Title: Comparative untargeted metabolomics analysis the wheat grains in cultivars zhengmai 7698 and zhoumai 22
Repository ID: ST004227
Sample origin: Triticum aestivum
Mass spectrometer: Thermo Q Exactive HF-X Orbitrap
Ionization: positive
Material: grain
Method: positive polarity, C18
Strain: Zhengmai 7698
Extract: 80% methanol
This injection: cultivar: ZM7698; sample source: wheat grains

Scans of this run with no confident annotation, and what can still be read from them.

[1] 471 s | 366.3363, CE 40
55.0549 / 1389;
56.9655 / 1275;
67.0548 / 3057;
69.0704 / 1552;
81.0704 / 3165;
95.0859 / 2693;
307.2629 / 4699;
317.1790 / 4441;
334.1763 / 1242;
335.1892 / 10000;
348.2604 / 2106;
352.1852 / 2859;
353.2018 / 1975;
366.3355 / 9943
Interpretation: Ion formula probably C23H44NO2+. The call may need more than this one scan. The spectrum may be mixed.

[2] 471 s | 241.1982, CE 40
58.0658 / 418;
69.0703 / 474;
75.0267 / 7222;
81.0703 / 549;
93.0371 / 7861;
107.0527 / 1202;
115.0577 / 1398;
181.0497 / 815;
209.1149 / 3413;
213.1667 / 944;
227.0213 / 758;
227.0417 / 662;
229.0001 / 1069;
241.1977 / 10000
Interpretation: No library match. No formula scored well. Small ions: 81.0703 C6H9+, 69.0703 C5H9+. The spectrum may be mixed.

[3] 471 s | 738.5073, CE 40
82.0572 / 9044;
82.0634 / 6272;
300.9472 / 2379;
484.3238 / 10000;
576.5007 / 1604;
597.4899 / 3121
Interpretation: Composition C41H73NO8P+; not identified further. This scan alone may not settle the call. The spectrum may be mixed.

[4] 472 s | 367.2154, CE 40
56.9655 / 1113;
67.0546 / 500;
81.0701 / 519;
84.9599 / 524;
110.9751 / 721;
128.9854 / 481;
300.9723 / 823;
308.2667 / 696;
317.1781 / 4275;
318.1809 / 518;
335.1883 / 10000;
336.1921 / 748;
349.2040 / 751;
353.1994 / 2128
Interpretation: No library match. Formula candidates: C17H35O6S+ (67% of fragment height). The first would be C17H34O6S as [M+H]+. If C17H35O6S+: fragments: 353.1994 C16H33O6S+, 349.2040 C17H33O5S+, 335.1883 C16H31O5S+, 317.1781 C16H29O4S+, 128.9854 CH5O5S+, 110.9751 CH3O4S+, 81.0701 C6H9+, 67.0546 C5H7+.

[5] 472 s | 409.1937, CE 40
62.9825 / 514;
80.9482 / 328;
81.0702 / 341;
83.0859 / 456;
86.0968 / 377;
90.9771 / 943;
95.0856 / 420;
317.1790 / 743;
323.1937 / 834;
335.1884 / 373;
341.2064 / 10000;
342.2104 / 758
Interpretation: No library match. Formula candidates: C24H29N2O2S+ (73% of fragment height). The spectrum may be mixed.

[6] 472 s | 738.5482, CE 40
82.0570 / 269;
82.0633 / 202 <C3H9NNa+>;
300.9730 / 61;
484.3236 / 285 <C24H47NNaO7+>;
597.4863 / 118;
738.5478 / 10000 <C40H77NNaO9+ precursor>
Interpretation: Ion formula probably C40H77NNaO9+. Another ion of the same compound would help confirm this. (p = 0.73)

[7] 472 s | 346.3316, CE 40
56.0503 / 600 <C3H6N+>;
57.0706 / 427 <C4H9+>;
58.0658 / 374 <C3H8N+>;
71.0862 / 234 <C5H11+>;
74.0606 / 619 <C3H8NO+>;
80.9483 / 262;
88.0762 / 2367 <C4H10NO+>;
118.0865 / 576 <C5H12NO2+>;
122.0810 / 469 <C4H12NO3+>;
284.2940 / 147;
298.3105 / 2917 <C19H40NO+ loss of CH4O2>;
299.3133 / 336;
328.3209 / 225 <C20H42NO2+ loss of H2O>;
346.3313 / 10000 <C20H44NO3+ precursor>
Interpretation: [M+H]+ of C20H43NO3; a weak lead is N,N-bis(2-hydroxyethyl)hexadecan-1-amine oxide, CCCCCCCCCCCCCCCC[N+]([O-])(CCO)CCO or something close to it. (p = 0.60).
Ranked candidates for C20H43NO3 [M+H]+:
  N,N-bis(2-hydroxyethyl)hexadecan-1-amine oxide, CCCCCCCCCCCCCCCC[N+]([O-])(CCO)CCO: 60%
  none of these: 40%

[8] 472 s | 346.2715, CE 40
56.0502 / 1731 <C3H6N+>;
57.0705 / 1187 <C4H9+>;
58.0658 / 839 <C3H8N+>;
71.0860 / 502 <C5H11+>;
74.0606 / 1605 <C3H8NO+>;
80.9482 / 534;
88.0761 / 5908 <C4H10NO+>;
118.0863 / 1314 <C5H12NO2+>;
122.0813 / 1122;
217.0466 / 1096;
298.3100 / 7017;
299.3127 / 337;
328.3195 / 450;
346.2715 / 10000 <C20H37NNaO2+ precursor>
Interpretation: Composition C20H37NNaO2+; not identified further. Another ion of the same compound would help confirm this. (p = 0.98) The spectrum may be mixed.

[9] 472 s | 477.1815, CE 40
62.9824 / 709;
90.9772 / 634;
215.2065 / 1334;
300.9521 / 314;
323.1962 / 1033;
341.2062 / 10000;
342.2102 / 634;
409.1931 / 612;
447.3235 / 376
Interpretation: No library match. No formula scored well.

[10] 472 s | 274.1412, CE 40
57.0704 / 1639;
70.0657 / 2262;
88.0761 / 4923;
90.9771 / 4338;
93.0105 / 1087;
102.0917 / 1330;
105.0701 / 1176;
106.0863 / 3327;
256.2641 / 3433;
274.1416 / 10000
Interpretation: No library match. No formula scored well. Small ions: 106.0863 C4H12NO2+, 105.0701 C8H9+, 102.0917 C5H12NO+, 88.0761 C4H10NO+, 70.0657 C4H8N+, 57.0704 C4H9+. Commonly read as 70.0657 (proline immonium), though other structures fit.

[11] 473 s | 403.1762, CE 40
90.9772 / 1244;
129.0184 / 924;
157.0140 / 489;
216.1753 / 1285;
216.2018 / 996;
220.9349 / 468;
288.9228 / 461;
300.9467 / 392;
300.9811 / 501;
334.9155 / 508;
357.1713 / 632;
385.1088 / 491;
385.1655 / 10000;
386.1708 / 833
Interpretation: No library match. Formula candidates: C22H27O7+ (39% of fragment height). The first would be C22H26O7 as [M+H]+. If C22H27O7+: peaks explained: 385.1655 C22H25O6+, 357.1713 C21H25O5+, 157.0140 C6H5O5+, 129.0184 C5H5O4+. Mass differences fit H2O to 385.1655.

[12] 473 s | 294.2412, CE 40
67.0548 / 1447 <C5H7+>;
69.0705 / 1234 <C5H9+>;
80.0500 / 929 <C5H6N+>;
81.0339 / 1161 <C5H5O+>;
81.0705 / 1364 <C6H9+>;
90.9771 / 4175;
93.0703 / 1063 <C7H9+>;
95.0860 / 1225 <C7H11+>;
109.1014 / 853 <C8H13+>;
151.1117 / 903 <C10H15O+>;
158.9641 / 2524;
226.9510 / 1271;
277.2164 / 4553 <C18H29O2+ loss of NH3>;
294.2418 / 10000 <C18H32NO2+ precursor>
Interpretation: Ion formula probably C18H32NO2+. (p = 0.59) The spectrum may be mixed.

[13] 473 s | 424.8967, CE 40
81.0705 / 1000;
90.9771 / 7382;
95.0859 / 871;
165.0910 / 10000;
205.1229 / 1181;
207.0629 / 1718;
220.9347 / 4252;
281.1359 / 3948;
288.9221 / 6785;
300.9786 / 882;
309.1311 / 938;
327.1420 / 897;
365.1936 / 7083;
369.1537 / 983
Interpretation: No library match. No formula scored well. Small ions: 95.0859 C7H11+, 81.0705 C6H9+. The spectrum may be mixed.

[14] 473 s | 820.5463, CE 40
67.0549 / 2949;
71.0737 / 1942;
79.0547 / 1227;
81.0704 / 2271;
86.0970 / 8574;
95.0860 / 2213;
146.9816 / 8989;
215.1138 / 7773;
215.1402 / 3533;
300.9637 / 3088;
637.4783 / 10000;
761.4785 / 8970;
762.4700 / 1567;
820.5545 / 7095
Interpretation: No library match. No formula scored well. Small ions: 95.0860 C7H11+, 86.0970 C5H12N+, 81.0704 C6H9+, 79.0547 C6H7+, 67.0549 C5H7+. Commonly read as 86.0970 (leucine or isoleucine immonium), though other structures fit.

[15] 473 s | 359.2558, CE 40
56.9655 / 292;
62.9825 / 221;
90.9772 / 251;
91.0580 / 220;
215.0966 / 486;
215.1350 / 376;
215.1725 / 175;
300.9706 / 223;
313.2101 / 586;
327.2291 / 4753 <C20H32NaO2+ loss of CH4O>;
328.2347 / 459;
331.2282 / 217;
344.9791 / 362;
359.2578 / 10000 <C21H36NaO3+ precursor>
Interpretation: Ion formula probably C21H36NaO3+. (p = 0.69)
